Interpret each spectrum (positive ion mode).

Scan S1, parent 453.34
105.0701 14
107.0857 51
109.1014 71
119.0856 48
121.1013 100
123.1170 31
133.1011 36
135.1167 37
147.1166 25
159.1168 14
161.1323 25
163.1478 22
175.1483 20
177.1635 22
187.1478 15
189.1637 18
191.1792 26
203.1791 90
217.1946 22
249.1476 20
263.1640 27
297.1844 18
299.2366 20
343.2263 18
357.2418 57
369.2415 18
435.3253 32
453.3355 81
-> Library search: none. Formula: undetermined. Fragments with one fitting formula: 135.1167 C10H15+, 133.1011 C10H13+, 119.0856 C9H11+, 109.1014 C8H13+, 107.0857 C8H11+. Retention time: 7.0 min.

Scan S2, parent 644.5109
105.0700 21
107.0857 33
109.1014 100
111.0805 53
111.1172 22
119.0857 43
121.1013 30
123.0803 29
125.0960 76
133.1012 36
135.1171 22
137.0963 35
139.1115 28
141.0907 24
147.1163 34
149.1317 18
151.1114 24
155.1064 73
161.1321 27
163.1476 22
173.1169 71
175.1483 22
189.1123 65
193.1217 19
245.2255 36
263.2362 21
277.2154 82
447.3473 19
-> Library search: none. Formula: undetermined. Fragments with one fitting formula: 173.1169 C9H17O3+, 155.1064 C9H15O2+, 125.0960 C8H13O+, 111.0805 C7H11O+, 109.1014 C8H13+. Retention time: 6.9 min.

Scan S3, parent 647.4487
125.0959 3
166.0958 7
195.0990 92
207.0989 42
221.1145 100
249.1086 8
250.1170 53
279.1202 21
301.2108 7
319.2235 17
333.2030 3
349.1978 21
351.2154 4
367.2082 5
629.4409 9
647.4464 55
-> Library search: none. Formula: undetermined. Retention time: 6.9 min.

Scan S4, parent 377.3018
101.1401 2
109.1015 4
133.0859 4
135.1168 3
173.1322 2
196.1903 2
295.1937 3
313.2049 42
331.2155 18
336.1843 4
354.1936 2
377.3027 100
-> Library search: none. Formula: undetermined. Fragments with one fitting formula: 173.1322 C13H17+, 135.1168 C10H15+, 133.0859 C6H13O3+, 109.1015 C8H13+. Retention time: 7.0 min.

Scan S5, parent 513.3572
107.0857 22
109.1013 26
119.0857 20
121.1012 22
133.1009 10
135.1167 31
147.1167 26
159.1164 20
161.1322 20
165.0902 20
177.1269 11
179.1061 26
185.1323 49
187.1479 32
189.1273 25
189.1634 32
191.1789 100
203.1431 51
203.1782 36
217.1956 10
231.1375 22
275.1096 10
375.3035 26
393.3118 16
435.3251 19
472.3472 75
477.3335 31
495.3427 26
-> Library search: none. Formula: undetermined. Fragments with one fitting formula: 147.1167 C11H15+, 135.1167 C10H15+, 119.0857 C9H11+, 109.1013 C8H13+, 107.0857 C8H11+. Retention time: 6.9 min.

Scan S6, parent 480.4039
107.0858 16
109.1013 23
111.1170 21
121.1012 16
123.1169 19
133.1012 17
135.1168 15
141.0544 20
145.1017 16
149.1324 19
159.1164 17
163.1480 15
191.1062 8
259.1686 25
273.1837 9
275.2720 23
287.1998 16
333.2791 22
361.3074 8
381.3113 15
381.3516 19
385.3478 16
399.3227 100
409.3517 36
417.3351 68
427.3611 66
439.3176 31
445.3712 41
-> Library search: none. Formula: undetermined. Fragments with one fitting formula: 149.1324 C11H17+, 141.0544 C7H9O3+, 123.1169 C9H15+, 111.1170 C8H15+, 109.1013 C8H13+. Retention time: 6.9 min.

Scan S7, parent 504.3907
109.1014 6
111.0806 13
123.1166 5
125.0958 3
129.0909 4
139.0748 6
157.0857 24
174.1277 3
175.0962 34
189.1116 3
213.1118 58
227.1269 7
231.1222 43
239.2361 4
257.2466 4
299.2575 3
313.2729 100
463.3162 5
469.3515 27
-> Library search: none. Formula: undetermined. Fragments with one fitting formula: 157.0857 C8H13O3+, 123.1166 C9H15+, 111.0806 C7H11O+, 109.1014 C8H13+. Retention time: 6.9 min.

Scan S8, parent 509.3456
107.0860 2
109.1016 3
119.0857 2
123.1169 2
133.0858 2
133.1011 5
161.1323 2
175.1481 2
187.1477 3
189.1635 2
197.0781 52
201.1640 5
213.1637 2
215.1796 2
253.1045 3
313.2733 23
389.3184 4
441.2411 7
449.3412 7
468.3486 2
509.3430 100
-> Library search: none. Formula: undetermined. Fragments with one fitting formula: 133.1011 C10H13+, 109.1016 C8H13+. Retention time: 6.9 min.

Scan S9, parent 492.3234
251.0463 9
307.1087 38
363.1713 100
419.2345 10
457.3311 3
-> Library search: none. Formula: undetermined. Retention time: 6.9 min.

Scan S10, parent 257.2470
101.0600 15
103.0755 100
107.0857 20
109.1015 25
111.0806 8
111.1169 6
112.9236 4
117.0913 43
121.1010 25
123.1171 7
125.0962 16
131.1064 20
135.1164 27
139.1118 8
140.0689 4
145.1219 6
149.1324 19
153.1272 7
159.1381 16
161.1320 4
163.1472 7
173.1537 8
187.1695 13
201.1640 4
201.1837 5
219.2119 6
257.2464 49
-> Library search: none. Formula: undetermined. Fragments with one fitting formula: 159.1381 C9H19O2+, 131.1064 C7H15O2+, 117.0913 C6H13O2+, 103.0755 C5H11O2+, 101.0600 C5H9O2+. Retention time: 6.9 min.

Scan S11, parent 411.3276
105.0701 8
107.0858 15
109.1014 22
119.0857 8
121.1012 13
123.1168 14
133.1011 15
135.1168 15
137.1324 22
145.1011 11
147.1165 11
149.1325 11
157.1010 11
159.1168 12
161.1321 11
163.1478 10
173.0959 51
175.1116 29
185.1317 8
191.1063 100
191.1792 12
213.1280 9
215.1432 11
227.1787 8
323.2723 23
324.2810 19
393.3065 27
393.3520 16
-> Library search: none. Formula: undetermined. Fragments with one fitting formula: 137.1324 C10H17+, 135.1168 C10H15+, 133.1011 C10H13+, 109.1014 C8H13+, 107.0858 C8H11+. Retention time: 7.0 min.

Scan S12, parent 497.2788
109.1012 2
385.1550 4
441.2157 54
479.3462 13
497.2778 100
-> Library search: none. Formula: undetermined. Retention time: 6.9 min.

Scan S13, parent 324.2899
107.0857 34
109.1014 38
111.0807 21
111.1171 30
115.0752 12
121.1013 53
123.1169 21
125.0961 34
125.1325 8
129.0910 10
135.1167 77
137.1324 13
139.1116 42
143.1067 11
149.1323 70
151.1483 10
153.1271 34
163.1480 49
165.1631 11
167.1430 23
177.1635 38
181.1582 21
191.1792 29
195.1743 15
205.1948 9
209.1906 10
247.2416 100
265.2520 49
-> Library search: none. Formula: undetermined. Fragments with one fitting formula: 163.1480 C12H19+, 149.1323 C11H17+, 139.1116 C9H15O+, 135.1167 C10H15+, 109.1014 C8H13+. Retention time: 7.0 min.

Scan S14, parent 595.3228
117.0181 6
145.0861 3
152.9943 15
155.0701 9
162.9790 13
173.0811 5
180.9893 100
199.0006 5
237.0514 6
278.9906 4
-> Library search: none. Formula: undetermined. Fragments with one fitting formula: 155.0701 C8H11O3+, 117.0181 C4H5O4+. Retention time: 6.9 min.

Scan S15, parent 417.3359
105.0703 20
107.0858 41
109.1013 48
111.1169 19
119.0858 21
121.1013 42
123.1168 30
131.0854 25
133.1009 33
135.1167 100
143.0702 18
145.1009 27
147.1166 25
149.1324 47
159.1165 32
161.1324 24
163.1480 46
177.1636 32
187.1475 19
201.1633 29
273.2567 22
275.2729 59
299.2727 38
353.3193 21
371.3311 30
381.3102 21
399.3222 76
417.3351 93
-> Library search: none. Formula: undetermined. Fragments with one fitting formula: 163.1480 C12H19+, 149.1324 C11H17+, 135.1167 C10H15+, 109.1013 C8H13+, 107.0858 C8H11+. Retention time: 6.9 min.

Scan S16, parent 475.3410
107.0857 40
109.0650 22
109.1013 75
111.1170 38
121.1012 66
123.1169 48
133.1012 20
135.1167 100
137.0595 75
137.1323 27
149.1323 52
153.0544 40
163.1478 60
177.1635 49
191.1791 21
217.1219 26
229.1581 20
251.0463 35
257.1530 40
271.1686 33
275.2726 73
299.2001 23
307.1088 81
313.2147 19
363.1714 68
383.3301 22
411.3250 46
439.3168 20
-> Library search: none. Formula: undetermined. Fragments with one fitting formula: 163.1478 C12H19+, 149.1323 C11H17+, 135.1167 C10H15+, 123.1169 C9H15+, 109.1013 C8H13+. Retention time: 7.0 min.

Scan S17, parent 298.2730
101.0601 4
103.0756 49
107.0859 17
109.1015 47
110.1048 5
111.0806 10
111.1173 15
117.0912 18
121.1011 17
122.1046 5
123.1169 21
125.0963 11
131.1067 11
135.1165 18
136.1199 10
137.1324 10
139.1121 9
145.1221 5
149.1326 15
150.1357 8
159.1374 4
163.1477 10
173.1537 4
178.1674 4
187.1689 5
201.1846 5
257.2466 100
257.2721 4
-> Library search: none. Formula: undetermined. Fragments with one fitting formula: 123.1169 C9H15+, 117.0912 C6H13O2+, 111.1173 C8H15+, 109.1015 C8H13+, 103.0756 C5H11O2+. Retention time: 6.9 min.

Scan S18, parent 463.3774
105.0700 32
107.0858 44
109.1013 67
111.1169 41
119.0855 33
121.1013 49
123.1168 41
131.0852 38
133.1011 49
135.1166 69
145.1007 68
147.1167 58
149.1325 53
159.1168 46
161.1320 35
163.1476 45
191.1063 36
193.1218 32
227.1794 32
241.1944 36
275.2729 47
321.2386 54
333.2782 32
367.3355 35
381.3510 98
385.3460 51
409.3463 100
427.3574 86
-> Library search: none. Formula: undetermined. Fragments with one fitting formula: 149.1325 C11H17+, 147.1167 C11H15+, 145.1007 C11H13+, 135.1166 C10H15+, 109.1013 C8H13+. Retention time: 6.9 min.

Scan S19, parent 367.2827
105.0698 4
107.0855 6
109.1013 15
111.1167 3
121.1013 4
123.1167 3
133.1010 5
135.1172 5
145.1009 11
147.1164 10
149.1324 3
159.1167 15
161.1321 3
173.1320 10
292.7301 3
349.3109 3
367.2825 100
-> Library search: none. Formula: undetermined. Fragments with one fitting formula: 159.1167 C12H15+, 147.1164 C11H15+, 145.1009 C11H13+, 109.1013 C8H13+, 107.0855 C8H11+. Retention time: 7.0 min.

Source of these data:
The study covers: Homo sapiens, Felis catus
MS platform: qExactive
This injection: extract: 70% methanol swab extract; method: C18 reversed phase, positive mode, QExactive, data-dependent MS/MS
Title: Fermentation Festival Samples GNPS
MassIVE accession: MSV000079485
